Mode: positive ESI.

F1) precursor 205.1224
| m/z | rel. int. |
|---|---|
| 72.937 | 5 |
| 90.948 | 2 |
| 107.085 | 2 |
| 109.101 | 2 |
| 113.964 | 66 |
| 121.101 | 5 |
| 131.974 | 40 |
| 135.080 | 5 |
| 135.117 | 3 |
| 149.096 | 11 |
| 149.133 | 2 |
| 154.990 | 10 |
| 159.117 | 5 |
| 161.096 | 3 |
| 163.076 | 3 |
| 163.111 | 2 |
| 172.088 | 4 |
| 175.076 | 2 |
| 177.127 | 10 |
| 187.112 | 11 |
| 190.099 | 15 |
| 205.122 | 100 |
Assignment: Likely inorganic or metal-containing ion. Elutes at 394 s.

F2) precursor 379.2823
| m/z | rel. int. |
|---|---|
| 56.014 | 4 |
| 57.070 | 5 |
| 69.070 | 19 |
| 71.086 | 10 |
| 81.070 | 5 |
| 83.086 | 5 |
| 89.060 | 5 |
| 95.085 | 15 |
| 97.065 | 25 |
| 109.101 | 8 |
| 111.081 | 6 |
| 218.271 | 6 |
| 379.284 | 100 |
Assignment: Probably MG 18:1, C21H40O4, as [M+Na]+. This ion alone may not settle the call. Elutes at 383 s.
Peaks:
  379.284: C21H40NaO4+ (precursor)
  111.081: C7H11O+
  109.101: C8H13+
  97.065: C6H9O+
  95.085: C7H11+
  83.086: C6H11+
  81.070: C6H9+
  71.086: C5H11+
  69.070: C5H9+
  57.070: C4H9+

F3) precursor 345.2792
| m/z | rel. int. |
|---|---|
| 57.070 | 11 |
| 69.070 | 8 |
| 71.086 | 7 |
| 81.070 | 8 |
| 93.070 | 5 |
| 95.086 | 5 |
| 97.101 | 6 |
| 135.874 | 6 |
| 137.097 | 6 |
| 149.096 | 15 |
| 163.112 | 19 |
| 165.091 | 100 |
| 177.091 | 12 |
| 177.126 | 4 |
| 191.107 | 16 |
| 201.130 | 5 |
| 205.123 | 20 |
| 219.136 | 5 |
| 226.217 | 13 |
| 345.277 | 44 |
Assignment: Tentative composition C23H37O2+. Elutes at 394 s.
Peaks:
  345.277: C23H37O2+ (precursor)
  205.123: C13H17O2+ loss of C10H20
  191.107: C12H15O2+ loss of C11H22
  177.091: C11H13O2+ loss of C12H24
  165.091: C10H13O2+ loss of C13H24
  163.112: C11H15O+ loss of C12H22O
  149.096: C10H13O+ loss of C13H24O
  137.097: C9H13O+
  97.101: C7H13+
  95.086: C7H11+
  93.070: C7H9+
  81.070: C6H9+
  71.086: C5H11+
  69.070: C5H9+
  57.070: C4H9+
Chance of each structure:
  2-dec-2-enyl-2,5,7,8-tetramethyl-3,4-dihydrochromen-6-ol, CCCCCCCC=CCC1(C)CCc2c(C)c(O)c(C)c(C)c2O1 as [M+H]+ 0.18
  Cc1c(C)c2c(c(C)c1O)CCC(C)(CCCCCCCCCCO)O2 as [M+H-H2O]+ 0.10
  Cc1c(O)c(O)c(C)c2c1CCC(C)(CCCC(C)CCCC(C)C)O2 as [M+H-H2O]+ 0.07
  none of these 0.65

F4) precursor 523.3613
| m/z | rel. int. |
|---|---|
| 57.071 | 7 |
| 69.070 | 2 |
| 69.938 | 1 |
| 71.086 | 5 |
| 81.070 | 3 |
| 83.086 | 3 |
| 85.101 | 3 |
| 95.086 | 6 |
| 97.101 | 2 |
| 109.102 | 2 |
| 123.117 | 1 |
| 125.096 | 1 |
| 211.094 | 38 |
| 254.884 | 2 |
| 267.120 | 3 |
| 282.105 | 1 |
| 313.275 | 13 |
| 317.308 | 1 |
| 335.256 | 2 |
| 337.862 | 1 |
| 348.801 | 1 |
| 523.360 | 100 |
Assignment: Tentative composition C28H52NaO7+. Elutes at 404 s.
Peaks:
  523.360: C28H52NaO7+ (precursor)
  335.256: C19H36NaO3+ loss of C9H16O4
  313.275: C19H37O3+
  267.120: C12H20NaO5+
  211.094: C9H16NaO4+
  109.102: C8H13+
  97.101: C7H13+
  95.086: C7H11+
  85.101: C6H13+
  83.086: C6H11+
  81.070: C6H9+
  71.086: C5H11+
  69.070: C5H9+
  57.071: C4H9+

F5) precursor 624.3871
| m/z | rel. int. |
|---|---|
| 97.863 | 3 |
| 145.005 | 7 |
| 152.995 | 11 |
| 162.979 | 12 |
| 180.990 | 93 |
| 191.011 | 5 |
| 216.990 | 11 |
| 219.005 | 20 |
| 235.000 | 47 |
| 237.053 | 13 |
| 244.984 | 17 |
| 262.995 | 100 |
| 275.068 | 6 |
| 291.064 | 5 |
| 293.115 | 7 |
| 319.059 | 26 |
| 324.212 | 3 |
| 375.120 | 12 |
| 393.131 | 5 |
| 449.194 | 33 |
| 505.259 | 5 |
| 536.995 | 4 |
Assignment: Tentative composition C30H59NO10P+. Elutes at 389 s.
Peaks:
  319.059: C12H16O8P+
  293.115: C12H22O6P+
  291.064: C11H16O7P+
  275.068: C11H16O6P+
  262.995: C8H8O8P+
  244.984: C8H6O7P+
  237.053: C8H14O6P+
  235.000: C7H8O7P+
  219.005: C7H8O6P+
  216.990: C7H6O6P+
  191.011: C6H8O5P+
  180.990: C4H6O6P+
  162.979: C4H4O5P+
  152.995: C3H6O5P+
  145.005: C5H6O3P+

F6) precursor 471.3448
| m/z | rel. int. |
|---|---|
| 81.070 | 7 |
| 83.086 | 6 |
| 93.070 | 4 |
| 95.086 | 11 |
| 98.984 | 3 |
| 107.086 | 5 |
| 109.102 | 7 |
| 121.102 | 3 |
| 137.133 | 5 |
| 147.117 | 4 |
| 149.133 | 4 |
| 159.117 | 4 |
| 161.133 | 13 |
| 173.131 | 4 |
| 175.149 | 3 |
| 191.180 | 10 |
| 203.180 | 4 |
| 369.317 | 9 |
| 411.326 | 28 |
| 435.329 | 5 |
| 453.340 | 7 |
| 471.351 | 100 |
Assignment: Fragments with one fitting formula: 161.133 C12H17+, 159.117 C12H15+, 149.133 C11H17+, 147.117 C11H15+, 121.102 C9H13+, 109.102 C8H13+, 107.086 C8H11+, 95.086 C7H11+, 93.070 C7H9+, 83.086 C6H11+, 81.070 C6H9+. Formula: undetermined. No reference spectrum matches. Elutes at 384 s.

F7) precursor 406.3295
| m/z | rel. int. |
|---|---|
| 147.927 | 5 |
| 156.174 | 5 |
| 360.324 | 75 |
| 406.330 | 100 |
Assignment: Tentative composition C23H45NNaO3+. Elutes at 409 s.
Peaks:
  406.330: C23H45NNaO3+ (precursor)
  360.324: C22H43NNaO+ loss of CH2O2
Chance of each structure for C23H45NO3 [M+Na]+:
  11-(dodecanoylamino)undecanoic acid, CCCCCCCCCCCC(=O)NCCCCCCCCCCC(=O)O 0.07
  Serinolamide A, CCCCCCCCCCCCCC=CCCC(=O)N(C)C(CO)COC 0.05
  none of these 0.88

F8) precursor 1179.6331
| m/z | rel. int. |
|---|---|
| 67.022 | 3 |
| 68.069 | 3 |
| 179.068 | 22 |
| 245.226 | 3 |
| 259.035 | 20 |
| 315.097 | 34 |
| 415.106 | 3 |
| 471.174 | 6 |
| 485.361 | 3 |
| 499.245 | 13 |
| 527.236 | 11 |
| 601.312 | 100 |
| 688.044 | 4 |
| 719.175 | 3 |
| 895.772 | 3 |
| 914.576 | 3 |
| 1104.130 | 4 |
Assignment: Composition C56H102NaO20P2+; not identified further. This ion alone may not settle the call. Some main peaks are unassigned, so the spectrum may be mixed. Elutes at 390 s.

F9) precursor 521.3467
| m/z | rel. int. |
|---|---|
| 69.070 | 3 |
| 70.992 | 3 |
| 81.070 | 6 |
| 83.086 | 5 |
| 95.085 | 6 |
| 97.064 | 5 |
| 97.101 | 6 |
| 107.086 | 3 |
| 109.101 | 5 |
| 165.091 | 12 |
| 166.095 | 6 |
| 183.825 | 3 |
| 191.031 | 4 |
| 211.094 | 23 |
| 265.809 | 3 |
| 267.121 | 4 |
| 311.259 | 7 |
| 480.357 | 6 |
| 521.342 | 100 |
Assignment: Fragments with one fitting formula: 109.101 C8H13+, 107.086 C8H11+, 97.101 C7H13+, 95.085 C7H11+, 83.086 C6H11+, 81.070 C6H9+, 69.070 C5H9+. Formula: undetermined. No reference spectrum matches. Elutes at 386 s.

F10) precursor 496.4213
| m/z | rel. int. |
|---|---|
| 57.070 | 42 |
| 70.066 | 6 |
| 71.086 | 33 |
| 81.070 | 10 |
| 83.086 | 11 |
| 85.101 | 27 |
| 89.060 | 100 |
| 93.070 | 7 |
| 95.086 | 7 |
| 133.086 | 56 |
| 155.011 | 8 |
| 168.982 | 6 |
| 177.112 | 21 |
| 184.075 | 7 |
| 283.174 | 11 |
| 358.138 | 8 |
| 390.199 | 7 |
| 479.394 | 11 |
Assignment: [M+NH4]+ of C26H54O7; a weak lead is 3,6,9,12,15,18-Hexaoxadotriacontan-1-ol, CCCCCCCCCCCCCCOCCOCCOCCOCCOCCOCCO or something close to it. Class: Organooxygen compounds. Elutes at 387 s.
Peaks:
  479.394: C26H55O7+ loss of NH3
  95.086: C7H11+
  93.070: C7H9+
  85.101: C6H13+
  83.086: C6H11+
  81.070: C6H9+
  71.086: C5H11+
  57.070: C4H9+
Chance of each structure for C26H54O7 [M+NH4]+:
  3,6,9,12,15,18-Hexaoxadotriacontan-1-ol, CCCCCCCCCCCCCCOCCOCCOCCOCCOCCOCCO 0.57
  none of these 0.43

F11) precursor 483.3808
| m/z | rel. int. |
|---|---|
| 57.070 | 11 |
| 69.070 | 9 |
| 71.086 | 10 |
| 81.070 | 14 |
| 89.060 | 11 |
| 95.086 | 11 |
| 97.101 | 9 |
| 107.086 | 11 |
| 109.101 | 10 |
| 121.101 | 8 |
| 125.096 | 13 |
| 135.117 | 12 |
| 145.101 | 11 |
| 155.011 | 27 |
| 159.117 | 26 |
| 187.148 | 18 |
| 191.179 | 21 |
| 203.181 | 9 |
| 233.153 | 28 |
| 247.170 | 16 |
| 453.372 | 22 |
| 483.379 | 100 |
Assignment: Fragments with one fitting formula: 159.117 C12H15+, 145.101 C11H13+, 135.117 C10H15+, 125.096 C8H13O+, 121.101 C9H13+, 109.101 C8H13+, 107.086 C8H11+, 97.101 C7H13+, 95.086 C7H11+, 89.060 C4H9O2+, 81.070 C6H9+, 71.086 C5H11+, 69.070 C5H9+, 57.070 C4H9+. Possible markers: 89.060 (polyethylene glycol unit). Formula: undetermined. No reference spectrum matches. Elutes at 388 s.

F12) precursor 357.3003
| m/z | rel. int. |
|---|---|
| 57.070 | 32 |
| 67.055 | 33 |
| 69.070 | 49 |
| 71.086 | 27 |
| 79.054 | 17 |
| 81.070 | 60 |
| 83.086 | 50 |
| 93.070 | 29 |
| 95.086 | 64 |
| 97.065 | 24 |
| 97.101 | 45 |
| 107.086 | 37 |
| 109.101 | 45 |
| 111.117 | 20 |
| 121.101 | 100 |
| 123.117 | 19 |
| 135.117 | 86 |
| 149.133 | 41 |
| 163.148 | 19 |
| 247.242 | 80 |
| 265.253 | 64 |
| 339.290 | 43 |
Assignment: A weak lead: MG 18:1, C21H40O4, [M+H]+. Elutes at 383 s.
Peaks:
  339.290: C21H39O3+ loss of H2O
  265.253: C18H33O+ loss of C3H8O3
  247.242: C18H31+ loss of C3H10O4
  163.148: C12H19+ loss of C9H22O4
  149.133: C11H17+
  135.117: C10H15+
  123.117: C9H15+
  121.101: C9H13+
  111.117: C8H15+
  109.101: C8H13+
  107.086: C8H11+
  97.101: C7H13+
  97.065: C6H9O+
  95.086: C7H11+
  93.070: C7H9+
  83.086: C6H11+
  81.070: C6H9+
  79.054: C6H7+
  71.086: C5H11+
  69.070: C5H9+
  67.055: C5H7+
  57.070: C4H9+

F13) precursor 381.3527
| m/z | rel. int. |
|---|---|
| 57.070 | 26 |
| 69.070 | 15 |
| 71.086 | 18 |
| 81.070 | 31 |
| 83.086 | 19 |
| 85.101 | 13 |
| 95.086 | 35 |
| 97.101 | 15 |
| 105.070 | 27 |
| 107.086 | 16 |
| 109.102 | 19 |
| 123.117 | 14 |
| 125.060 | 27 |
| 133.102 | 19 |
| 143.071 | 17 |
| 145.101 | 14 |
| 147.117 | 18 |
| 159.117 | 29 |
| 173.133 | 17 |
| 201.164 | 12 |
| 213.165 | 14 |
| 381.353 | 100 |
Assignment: C28H45+; most likely C28H48O2 as [M+H-2H2O]+. No structure assigned. Class: Steroids and steroid derivatives. Elutes at 404 s.
Peaks:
  381.353: C28H45+ (precursor)
  201.164: C15H21+ loss of C13H24
  173.133: C13H17+
  159.117: C12H15+
  147.117: C11H15+
  145.101: C11H13+
  133.102: C10H13+
  123.117: C9H15+
  109.102: C8H13+
  107.086: C8H11+
  105.070: C8H9+
  97.101: C7H13+
  95.086: C7H11+
  85.101: C6H13+
  83.086: C6H11+
  81.070: C6H9+
  71.086: C5H11+
  69.070: C5H9+
  57.070: C4H9+

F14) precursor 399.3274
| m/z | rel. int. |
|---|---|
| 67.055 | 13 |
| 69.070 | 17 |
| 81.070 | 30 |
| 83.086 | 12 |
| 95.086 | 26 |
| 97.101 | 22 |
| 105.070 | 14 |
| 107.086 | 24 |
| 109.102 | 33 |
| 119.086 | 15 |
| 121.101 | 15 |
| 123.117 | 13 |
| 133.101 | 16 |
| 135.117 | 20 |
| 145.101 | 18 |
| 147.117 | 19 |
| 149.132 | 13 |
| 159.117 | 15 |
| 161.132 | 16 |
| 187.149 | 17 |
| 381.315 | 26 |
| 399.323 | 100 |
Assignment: Ranked ion formulas (unconfirmed): C27H43O2+ (91% of fragment height). Under C27H43O2+: main product ions: 381.315 C27H41O+, 187.149 C14H19+, 161.132 C12H17+, 159.117 C12H15+, 149.132 C11H17+, 147.117 C11H15+, 145.101 C11H13+, 135.117 C10H15+, 133.101 C10H13+, 123.117 C9H15+, 121.101 C9H13+, 119.086 C9H11+, 109.102 C8H13+, 107.086 C8H11+, 105.070 C8H9+, 97.101 C7H13+, 95.086 C7H11+, 83.086 C6H11+, 81.070 C6H9+, 69.070 C5H9+, 67.055 C5H7+. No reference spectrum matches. Elutes at 391 s.

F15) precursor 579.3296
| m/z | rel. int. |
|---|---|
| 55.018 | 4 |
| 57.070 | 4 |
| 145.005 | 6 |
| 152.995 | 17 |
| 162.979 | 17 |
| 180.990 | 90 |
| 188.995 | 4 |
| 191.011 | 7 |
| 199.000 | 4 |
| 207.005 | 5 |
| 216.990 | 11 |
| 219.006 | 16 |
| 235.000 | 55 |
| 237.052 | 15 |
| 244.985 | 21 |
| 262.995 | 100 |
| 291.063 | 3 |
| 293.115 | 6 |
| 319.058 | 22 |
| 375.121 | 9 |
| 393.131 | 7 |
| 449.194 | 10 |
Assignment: Tentative composition C28H52O10P+. Elutes at 389 s.
Peaks:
  449.194: C20H34O9P+ loss of C8H18O
  393.131: C16H26O9P+ loss of C12H26O
  293.115: C12H22O6P+
  262.995: C8H8O8P+
  244.985: C8H6O7P+
  237.052: C8H14O6P+
  235.000: C7H8O7P+
  219.006: C7H8O6P+
  216.990: C7H6O6P+
  207.005: C6H8O6P+
  199.000: C4H8O7P+
  191.011: C6H8O5P+
  180.990: C4H6O6P+
  162.979: C4H4O5P+
  152.995: C3H6O5P+
  145.005: C5H6O3P+
  55.018: C3H3O+

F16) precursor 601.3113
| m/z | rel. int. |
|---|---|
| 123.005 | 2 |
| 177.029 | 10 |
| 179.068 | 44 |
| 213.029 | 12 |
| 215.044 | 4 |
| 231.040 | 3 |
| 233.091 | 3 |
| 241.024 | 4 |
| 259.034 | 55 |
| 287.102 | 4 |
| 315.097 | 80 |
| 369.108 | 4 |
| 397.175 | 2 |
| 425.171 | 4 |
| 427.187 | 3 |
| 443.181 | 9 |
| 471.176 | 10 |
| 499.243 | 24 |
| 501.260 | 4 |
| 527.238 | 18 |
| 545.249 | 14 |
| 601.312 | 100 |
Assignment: C28H51NaO10P+; most likely C28H51O10P as [M+Na]+. No structure assigned. Elutes at 389 s.
Peaks:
  601.312: C28H51NaO10P+ (precursor)
  545.249: C24H43NaO10P+ loss of C4H8
  527.238: C24H41NaO9P+ loss of C4H10O
  499.243: C23H41NaO8P+ loss of C5H10O2
  471.176: C20H33NaO9P+ loss of C8H18O
  443.181: C19H33NaO8P+ loss of C9H18O2
  425.171: C19H31NaO7P+ loss of C9H20O3
  369.108: C15H23NaO7P+
  315.097: C12H21NaO6P+
  287.102: C11H21NaO5P+
  259.034: C8H13NaO6P+
  241.024: C8H11NaO5P+
  231.040: C7H13NaO5P+
  215.044: C7H13NaO4P+
  213.029: C7H11NaO4P+
  179.068: C8H12NaO3+
  177.029: C4H11NaO4P+

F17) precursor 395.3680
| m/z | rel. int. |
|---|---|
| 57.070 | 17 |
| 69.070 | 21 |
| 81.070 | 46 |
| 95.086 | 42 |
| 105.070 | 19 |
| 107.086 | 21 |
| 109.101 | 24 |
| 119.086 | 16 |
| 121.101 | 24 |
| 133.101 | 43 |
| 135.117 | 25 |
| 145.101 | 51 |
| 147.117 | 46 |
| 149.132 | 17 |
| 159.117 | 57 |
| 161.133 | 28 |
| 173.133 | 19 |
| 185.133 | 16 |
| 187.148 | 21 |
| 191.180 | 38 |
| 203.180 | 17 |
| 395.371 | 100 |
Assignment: Ranked ion formulas (unconfirmed): C29H47+ (100% of fragment height). Under C29H47+: main product ions: 203.180 C15H23+, 191.180 C14H23+, 187.148 C14H19+, 185.133 C14H17+, 173.133 C13H17+, 161.133 C12H17+, 159.117 C12H15+, 149.132 C11H17+, 147.117 C11H15+, 145.101 C11H13+, 135.117 C10H15+, 133.101 C10H13+, 121.101 C9H13+, 119.086 C9H11+, 109.101 C8H13+, 107.086 C8H11+, 105.070 C8H9+, 95.086 C7H11+, 81.070 C6H9+, 69.070 C5H9+, 57.070 C4H9+. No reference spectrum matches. Elutes at 382 s.

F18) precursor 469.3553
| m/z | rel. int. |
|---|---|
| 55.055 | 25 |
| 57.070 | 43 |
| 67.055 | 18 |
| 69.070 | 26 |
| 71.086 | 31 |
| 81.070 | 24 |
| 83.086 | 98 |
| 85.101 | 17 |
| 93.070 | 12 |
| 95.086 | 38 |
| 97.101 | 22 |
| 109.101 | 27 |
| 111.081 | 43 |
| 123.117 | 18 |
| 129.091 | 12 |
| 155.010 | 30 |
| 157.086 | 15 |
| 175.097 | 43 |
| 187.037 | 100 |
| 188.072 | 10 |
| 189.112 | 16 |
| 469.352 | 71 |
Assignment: Fragments with one fitting formula: 157.086 C8H13O3+, 129.091 C7H13O2+, 123.117 C9H15+, 111.081 C7H11O+, 109.101 C8H13+, 97.101 C7H13+, 95.086 C7H11+, 93.070 C7H9+, 85.101 C6H13+, 83.086 C6H11+, 81.070 C6H9+, 71.086 C5H11+, 69.070 C5H9+, 67.055 C5H7+, 57.070 C4H9+, 55.055 C4H7+. Formula: undetermined. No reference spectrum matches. Elutes at 398 s.

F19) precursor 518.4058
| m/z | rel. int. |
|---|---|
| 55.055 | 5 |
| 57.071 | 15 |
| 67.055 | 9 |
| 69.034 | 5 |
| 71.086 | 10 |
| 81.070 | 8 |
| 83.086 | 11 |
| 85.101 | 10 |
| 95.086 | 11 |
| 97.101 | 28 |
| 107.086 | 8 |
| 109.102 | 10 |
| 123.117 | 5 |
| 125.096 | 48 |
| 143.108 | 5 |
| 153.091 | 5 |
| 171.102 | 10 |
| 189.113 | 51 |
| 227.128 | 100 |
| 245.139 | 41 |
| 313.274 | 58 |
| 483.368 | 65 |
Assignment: Tentative composition C28H56NO7+. Elutes at 408 s.
Peaks:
  483.368: C28H51O6+ loss of H2O + NH3
  313.274: C19H37O3+
  245.139: C12H21O5+
  227.128: C12H19O4+
  189.113: C9H17O4+
  171.102: C9H15O3+
  153.091: C9H13O2+
  125.096: C8H13O+
  123.117: C9H15+
  109.102: C8H13+
  107.086: C8H11+
  97.101: C7H13+
  95.086: C7H11+
  85.101: C6H13+
  83.086: C6H11+
  81.070: C6H9+
  71.086: C5H11+
  69.034: C4H5O+
  67.055: C5H7+
  57.071: C4H9+
  55.055: C4H7+

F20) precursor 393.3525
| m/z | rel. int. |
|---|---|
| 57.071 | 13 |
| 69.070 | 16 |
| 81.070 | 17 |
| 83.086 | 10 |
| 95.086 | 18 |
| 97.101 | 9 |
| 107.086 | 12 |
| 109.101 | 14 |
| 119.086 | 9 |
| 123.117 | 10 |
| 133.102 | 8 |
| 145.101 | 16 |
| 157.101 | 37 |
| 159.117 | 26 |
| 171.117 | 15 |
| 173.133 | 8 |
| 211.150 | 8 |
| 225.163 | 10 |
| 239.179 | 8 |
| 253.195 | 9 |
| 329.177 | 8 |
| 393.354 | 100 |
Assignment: Tentative composition C29H45+. This ion alone may not settle the call. Elutes at 398 s.
Peaks:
  393.354: C29H45+ (precursor)
  253.195: C19H25+ loss of C10H20
  239.179: C18H23+ loss of C11H22
  225.163: C17H21+ loss of C12H24
  173.133: C13H17+
  171.117: C13H15+
  159.117: C12H15+
  157.101: C12H13+
  145.101: C11H13+
  133.102: C10H13+
  123.117: C9H15+
  119.086: C9H11+
  109.101: C8H13+
  107.086: C8H11+
  97.101: C7H13+
  95.086: C7H11+
  83.086: C6H11+
  81.070: C6H9+
  69.070: C5H9+
  57.071: C4H9+

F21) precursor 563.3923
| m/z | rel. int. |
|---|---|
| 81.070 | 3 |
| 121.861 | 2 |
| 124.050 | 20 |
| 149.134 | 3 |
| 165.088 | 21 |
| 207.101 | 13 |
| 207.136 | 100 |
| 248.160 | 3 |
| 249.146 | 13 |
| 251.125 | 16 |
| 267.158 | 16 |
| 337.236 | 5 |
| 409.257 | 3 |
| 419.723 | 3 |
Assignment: Formula: undetermined. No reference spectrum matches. Elutes at 400 s.

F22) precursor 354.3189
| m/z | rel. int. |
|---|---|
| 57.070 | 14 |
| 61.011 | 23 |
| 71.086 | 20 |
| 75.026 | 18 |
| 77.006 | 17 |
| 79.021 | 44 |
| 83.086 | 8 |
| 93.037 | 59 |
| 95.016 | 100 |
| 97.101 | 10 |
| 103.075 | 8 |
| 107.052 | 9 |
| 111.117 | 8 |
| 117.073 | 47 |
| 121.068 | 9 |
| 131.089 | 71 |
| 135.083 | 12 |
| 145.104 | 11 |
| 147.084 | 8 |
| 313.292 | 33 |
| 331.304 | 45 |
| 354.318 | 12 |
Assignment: Fragments with one fitting formula: 111.117 C8H15+, 103.075 C5H11O2+, 97.101 C7H13+, 83.086 C6H11+, 71.086 C5H11+, 57.070 C4H9+. Formula: undetermined. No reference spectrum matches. Elutes at 402 s.

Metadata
Organism or sample type: Homo sapiens
MS platform: Q Exactive
Sample: time: day 33; material: feces swab; treatment: bacteriophage therapy with antibiotics; method: C18 reverse phase, positive ESI, Q Exactive; clinical group: Staphylococcus aureus device infection; extract: ethanol-water (9:1)
Dataset: Bacteriophage
Repository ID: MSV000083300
